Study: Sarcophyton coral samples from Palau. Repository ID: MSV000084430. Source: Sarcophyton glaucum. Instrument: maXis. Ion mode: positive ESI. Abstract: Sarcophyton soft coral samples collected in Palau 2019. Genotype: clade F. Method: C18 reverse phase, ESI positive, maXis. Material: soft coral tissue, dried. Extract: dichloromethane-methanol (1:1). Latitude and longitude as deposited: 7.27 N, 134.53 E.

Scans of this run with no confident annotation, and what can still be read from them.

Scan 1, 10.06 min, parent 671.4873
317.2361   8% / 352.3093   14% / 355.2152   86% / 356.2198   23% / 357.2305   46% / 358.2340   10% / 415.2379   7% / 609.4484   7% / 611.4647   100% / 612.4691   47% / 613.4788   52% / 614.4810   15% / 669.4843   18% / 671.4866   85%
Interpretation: Ion formula probably C39H68NaO7+. This scan alone may not settle the call.

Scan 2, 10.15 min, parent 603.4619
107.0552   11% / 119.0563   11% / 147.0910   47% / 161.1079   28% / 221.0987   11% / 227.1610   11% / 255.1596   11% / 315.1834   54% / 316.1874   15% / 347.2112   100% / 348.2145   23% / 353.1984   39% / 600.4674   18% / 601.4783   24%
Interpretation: Small ions: 161.1079 C10H13N2+.

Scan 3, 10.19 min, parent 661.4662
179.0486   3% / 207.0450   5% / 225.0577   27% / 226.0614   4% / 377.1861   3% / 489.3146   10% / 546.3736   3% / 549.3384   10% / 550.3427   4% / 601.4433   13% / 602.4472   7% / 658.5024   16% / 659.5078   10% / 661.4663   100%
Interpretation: Ion formula probably C37H66NaO8+.

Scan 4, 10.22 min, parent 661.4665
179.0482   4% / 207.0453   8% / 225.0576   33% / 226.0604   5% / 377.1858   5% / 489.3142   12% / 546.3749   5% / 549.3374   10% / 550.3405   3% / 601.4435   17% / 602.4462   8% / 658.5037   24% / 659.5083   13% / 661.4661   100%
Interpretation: Ion formula probably C37H66NaO8+.

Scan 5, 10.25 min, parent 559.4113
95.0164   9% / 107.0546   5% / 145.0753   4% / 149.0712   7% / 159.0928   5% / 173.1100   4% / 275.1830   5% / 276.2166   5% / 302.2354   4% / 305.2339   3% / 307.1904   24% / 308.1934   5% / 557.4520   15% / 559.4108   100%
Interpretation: Unassigned.

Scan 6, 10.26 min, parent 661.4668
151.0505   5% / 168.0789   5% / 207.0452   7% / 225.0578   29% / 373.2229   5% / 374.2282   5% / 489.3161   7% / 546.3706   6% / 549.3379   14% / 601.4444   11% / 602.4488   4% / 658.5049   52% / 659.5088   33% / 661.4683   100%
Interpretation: Ion formula probably C37H66NaO8+.

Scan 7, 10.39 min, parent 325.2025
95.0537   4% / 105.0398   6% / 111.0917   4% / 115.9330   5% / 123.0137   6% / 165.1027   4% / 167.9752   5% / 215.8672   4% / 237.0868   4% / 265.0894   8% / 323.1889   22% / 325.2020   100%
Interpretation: Small ions: 165.1027 C9H13N2O+, 111.0917 C6H11N2+.

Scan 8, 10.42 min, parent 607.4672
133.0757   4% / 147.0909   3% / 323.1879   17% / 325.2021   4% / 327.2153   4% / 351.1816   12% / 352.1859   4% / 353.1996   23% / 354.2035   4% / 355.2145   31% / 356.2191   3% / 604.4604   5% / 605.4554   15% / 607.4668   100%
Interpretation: Small ions: 133.0757 C8H9N2+.

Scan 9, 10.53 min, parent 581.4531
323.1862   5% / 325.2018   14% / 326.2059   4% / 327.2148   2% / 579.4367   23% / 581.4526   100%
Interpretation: Tentative formulas, best first: C33H61N2O6+, score 0.68. If C33H61N2O6+: fragment formulas: 325.2018 C18H29O5+, 323.1862 C18H27O5+.

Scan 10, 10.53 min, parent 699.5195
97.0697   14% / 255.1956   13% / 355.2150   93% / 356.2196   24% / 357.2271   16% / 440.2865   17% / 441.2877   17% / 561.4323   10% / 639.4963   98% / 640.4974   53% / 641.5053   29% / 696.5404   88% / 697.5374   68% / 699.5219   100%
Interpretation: Mass differences fit C2H4O2 to 639.4963.

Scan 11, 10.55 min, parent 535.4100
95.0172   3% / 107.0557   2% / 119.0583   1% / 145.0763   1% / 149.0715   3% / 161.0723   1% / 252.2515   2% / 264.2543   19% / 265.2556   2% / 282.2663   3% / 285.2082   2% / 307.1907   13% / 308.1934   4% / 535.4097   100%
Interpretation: Small ions: 145.0763 C9H9N2+.

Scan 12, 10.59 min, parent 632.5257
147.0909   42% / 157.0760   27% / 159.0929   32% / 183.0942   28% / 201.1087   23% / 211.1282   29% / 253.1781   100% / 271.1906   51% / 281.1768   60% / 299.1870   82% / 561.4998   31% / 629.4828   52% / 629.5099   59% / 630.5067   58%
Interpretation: Small ions: 157.0760 C10H9N2+.

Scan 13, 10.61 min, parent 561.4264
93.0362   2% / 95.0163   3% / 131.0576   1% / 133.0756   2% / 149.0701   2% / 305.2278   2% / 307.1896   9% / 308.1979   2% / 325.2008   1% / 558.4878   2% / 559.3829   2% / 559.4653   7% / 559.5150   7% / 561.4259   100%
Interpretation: Small ions: 133.0756 C8H9N2+.

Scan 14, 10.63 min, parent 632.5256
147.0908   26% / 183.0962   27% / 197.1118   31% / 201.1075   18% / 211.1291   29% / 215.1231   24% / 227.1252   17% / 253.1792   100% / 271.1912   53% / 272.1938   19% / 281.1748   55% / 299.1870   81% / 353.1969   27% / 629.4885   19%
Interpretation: Not annotated.

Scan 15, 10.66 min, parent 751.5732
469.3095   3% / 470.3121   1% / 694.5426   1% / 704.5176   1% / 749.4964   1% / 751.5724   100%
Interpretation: Tentative formulas, best first: C41H81N2NaO6P+, score 0.26.
